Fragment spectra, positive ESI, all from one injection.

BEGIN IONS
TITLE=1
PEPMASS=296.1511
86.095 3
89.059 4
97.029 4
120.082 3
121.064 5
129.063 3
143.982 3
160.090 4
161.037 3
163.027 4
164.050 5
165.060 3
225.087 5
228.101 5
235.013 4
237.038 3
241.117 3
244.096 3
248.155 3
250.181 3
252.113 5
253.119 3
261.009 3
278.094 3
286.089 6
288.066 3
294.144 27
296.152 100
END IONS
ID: By mass alone: 89.059 C4H9O2+, 86.095 C5H12N+. Eluted at 3.0 min.

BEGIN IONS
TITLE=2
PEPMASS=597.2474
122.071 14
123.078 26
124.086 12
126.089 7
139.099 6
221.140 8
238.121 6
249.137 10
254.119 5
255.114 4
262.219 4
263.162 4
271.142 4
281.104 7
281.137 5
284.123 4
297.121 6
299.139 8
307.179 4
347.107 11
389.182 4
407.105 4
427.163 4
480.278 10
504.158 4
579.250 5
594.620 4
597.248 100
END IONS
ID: By mass alone: 124.086 C6H10N3+, 122.071 C6H8N3+. Eluted at 3.2 min.

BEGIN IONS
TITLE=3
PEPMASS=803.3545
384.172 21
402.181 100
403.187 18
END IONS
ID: Tentatively moxifloxacin, COc1c(N2CC3CCCNC3C2)c(F)cc2c(=O)c(C(=O)O)cn(C3CC3)c12 or a related isomer (C21H24FN3O4, [2M+H]+). This ion alone may not settle the call. Eluted at 3.3 min.

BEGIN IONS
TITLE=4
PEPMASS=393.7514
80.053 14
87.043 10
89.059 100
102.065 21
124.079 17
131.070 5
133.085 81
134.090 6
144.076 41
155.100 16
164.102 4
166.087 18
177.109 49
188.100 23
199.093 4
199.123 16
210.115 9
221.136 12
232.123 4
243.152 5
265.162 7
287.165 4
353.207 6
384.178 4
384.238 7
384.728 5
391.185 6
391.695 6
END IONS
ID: By mass alone: 166.087 C9H12NO2+, 144.076 C5H10N3O2+, 102.065 C3H8N3O+, 89.059 C4H9O2+, 87.043 C4H7O2+. Possible markers: 89.059 (polyethylene glycol unit). Eluted at 3.3 min.

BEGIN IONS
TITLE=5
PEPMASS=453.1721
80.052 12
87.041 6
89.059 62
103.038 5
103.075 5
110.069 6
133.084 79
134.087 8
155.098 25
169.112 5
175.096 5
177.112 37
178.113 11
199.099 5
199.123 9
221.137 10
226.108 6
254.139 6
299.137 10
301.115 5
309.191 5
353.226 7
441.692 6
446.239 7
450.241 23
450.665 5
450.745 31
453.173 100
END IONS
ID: By mass alone: 103.038 C4H7O3+, 89.059 C4H9O2+. Possible markers: 89.059 (polyethylene glycol unit). Eluted at 3.5 min.

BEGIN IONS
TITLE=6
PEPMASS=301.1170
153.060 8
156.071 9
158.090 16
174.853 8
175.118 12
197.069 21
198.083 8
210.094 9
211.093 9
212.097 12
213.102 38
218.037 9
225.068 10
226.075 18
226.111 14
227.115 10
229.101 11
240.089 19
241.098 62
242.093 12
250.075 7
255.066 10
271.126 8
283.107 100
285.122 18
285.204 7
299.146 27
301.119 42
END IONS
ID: Losses from the precursor: H2O to 283.107. Ion formula probably C16H17N2O4+. Eluted at 3.5 min.

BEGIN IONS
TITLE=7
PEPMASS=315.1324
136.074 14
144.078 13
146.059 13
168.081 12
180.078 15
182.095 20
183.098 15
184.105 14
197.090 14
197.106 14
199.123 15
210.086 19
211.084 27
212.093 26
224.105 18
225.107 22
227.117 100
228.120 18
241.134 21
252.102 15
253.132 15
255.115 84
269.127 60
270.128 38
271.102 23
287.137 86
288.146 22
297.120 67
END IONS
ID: Losses from the precursor: CO to 287.137, CH2O2 to 269.127. Eluted at 3.6 min.

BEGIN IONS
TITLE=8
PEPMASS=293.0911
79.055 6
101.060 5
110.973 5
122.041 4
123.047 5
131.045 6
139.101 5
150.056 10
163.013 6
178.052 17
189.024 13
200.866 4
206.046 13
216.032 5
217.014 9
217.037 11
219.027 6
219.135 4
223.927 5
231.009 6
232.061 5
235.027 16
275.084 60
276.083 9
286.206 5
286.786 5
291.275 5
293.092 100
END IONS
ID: Ion formula probably C17H13N2O3+. A better scan would help confirm this. Eluted at 3.6 min.

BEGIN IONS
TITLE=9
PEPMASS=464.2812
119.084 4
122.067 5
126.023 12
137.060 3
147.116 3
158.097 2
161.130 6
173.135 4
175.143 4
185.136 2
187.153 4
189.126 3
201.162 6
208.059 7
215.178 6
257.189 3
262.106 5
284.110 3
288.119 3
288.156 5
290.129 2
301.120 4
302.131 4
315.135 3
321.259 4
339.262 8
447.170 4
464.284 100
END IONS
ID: Ion formula probably C26H42NO4S+. Eluted at 3.7 min.

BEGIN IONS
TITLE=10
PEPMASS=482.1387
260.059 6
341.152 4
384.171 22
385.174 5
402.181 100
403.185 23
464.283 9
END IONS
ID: Losses from the precursor: SO3 to 402.181. Likely formula C21H24FN3O7S ([M+H]+, ion C21H25FN3O7S+). Likely class: Quinolines and derivatives. Eluted at 3.7 min.
Chance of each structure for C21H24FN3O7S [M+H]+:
COc1c(N2CC3CCCN(S(=O)(=O)O)C3C2)c(F)cc2c(=O)c(C(=O)O)cn(C3CC3)c12, p=50%
COc1c(N2CC3CCCNC3C2)c(F)cc2c(=O)c(C(=O)OS(=O)(=O)O)cn(C3CC3)c12, p=17%
something else, p=33%

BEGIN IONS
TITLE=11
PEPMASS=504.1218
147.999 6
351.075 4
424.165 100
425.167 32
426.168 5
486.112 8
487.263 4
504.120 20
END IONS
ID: Losses from the precursor: SO3 to 424.165. Likely formula C21H24FN3O7S ([M+Na]+, ion C21H24FN3NaO7S+). Likely class: Quinolines and derivatives. This ion alone may not settle the call. Eluted at 3.7 min.

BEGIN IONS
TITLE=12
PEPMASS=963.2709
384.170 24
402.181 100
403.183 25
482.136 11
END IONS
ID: Likely formula C21H24FN3O7S ([2M+H]+, ion C42H49F2N6O14S2+). Likely class: Quinolines and derivatives. This ion alone may not settle the call. Eluted at 3.7 min.

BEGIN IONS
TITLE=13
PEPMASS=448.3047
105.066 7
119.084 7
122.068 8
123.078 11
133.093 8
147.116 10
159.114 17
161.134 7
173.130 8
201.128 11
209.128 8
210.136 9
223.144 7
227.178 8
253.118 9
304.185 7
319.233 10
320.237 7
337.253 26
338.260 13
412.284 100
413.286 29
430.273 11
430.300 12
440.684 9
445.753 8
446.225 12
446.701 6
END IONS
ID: Losses from the precursor: 2 H2O to 412.284. Likely formula C26H41NO5 ([M+H]+, ion C26H42NO5+). Likely class: Steroids and steroid derivatives. Eluted at 3.7 min.
Chance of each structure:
7-oxo-glycolithocholate, CC(CCC(=O)NCC(=O)O)C1CCC2C3C(=O)CC4CC(O)CCC4(C)C3CCC12C as [M+H]+, p=7%
CC(CCC(=O)NCC(=O)O)C1CCC2C3CC(O)C4CC(O)CCC4(C)C3CC(O)C12C as [M+H-H2O]+, p=3%
something else, p=90%

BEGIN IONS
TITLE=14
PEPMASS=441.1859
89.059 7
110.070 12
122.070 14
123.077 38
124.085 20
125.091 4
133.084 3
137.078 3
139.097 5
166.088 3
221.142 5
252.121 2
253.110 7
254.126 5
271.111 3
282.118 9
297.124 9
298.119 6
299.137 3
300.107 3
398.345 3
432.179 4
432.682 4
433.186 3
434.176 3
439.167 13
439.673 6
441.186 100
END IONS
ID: By mass alone: 89.059 C4H9O2+. Possible markers: 89.059 (polyethylene glycol unit). Eluted at 3.8 min.

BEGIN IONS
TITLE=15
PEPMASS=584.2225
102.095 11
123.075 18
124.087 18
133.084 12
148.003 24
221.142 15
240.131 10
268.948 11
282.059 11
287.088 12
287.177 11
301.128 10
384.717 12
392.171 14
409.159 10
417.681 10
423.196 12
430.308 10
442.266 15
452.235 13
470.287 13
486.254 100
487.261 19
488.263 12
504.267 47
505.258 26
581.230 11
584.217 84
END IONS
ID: Losses from the precursor: SO3 to 504.267. Eluted at 3.9 min.

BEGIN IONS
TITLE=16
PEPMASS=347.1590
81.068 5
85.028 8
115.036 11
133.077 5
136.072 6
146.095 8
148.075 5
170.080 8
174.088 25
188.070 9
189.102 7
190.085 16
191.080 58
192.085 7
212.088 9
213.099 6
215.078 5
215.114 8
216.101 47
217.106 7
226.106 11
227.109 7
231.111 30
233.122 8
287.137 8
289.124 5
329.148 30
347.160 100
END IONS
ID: Losses from the precursor: H2O to 329.148, C2H4O2 to 287.137. Likely formula C18H22N2O5 ([M+H]+, ion C18H23N2O5+). Eluted at 3.9 min.

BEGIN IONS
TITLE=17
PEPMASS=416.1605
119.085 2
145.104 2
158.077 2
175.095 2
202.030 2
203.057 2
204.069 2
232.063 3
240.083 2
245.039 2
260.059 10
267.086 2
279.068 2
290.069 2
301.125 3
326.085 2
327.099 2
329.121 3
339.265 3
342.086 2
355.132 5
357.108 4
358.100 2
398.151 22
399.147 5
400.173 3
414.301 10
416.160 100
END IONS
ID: Losses from the precursor: H2O to 398.151. Ion formula probably C21H23FN3O5+. Eluted at 3.9 min.
Chance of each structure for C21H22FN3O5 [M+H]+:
COc1c(N2CC3CCC(=O)NC3C2)c(F)cc2c(=O)c(C(=O)O)cn(C3CC3)c12, p=38%
COc1c(C2CC3CNCC3C(=O)N2)c(F)cc2c(=O)c(C(=O)O)cn(C3CC3)c12, p=3%
something else, p=59%

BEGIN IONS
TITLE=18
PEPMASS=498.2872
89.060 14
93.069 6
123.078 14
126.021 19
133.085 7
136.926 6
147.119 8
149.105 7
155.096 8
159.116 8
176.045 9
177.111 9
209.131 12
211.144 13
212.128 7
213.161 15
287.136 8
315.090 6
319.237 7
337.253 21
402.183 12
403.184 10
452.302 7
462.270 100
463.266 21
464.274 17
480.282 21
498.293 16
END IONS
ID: The ion is C26H44NO6S+. Eluted at 3.9 min.

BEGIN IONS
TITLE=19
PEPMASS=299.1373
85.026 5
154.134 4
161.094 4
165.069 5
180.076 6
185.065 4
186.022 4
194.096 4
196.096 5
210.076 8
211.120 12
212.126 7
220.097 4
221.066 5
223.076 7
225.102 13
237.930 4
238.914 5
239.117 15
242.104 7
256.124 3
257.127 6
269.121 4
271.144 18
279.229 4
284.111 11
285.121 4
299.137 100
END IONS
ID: Losses from the precursor: C2H2O to 257.127, C2H4O2 to 239.117. Eluted at 4.0 min.

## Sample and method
Organism: Homo sapiens
MS platform: maXis
Study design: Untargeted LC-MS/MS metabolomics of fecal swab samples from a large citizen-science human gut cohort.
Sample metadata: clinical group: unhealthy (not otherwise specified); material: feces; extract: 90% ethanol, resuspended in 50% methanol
Data set: AmericanGut3K dataset
Tags: Fecal
